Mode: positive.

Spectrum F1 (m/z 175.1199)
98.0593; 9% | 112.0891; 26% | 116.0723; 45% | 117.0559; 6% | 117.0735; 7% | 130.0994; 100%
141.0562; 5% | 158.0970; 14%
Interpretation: Precursor loses CH3NO to 130.0994. Fragments with one fitting formula: 116.0723 C5H10NO2+. Retention 2.9 min.

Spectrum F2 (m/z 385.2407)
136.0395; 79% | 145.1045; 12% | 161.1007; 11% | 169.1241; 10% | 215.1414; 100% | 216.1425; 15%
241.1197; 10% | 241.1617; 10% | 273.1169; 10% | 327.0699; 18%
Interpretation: Fragments with one fitting formula: 169.1241 C10H17O2+. Retention 3.2 min.

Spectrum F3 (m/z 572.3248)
126.0243; 100% | 211.1492; 33% "C16H19+" | 236.0569; 49% | 237.1644; 42% "C18H21+" | 239.1780; 40% "C18H23+" | 251.1785; 49% "C19H23+"
264.0882; 36% | 488.2759; 38% | 506.2909; 42% "C28H44NO5S+ (CH6O3 lost)" | 518.2877; 43%
Interpretation: Best ion formula, uncertain: C29H50NO8S+. Another ion of the same compound would help confirm this. Confidence 0.73. Retention 3.3 min.

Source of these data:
Source given for the study: animalia
Mass spectrometer: maXis
Preparation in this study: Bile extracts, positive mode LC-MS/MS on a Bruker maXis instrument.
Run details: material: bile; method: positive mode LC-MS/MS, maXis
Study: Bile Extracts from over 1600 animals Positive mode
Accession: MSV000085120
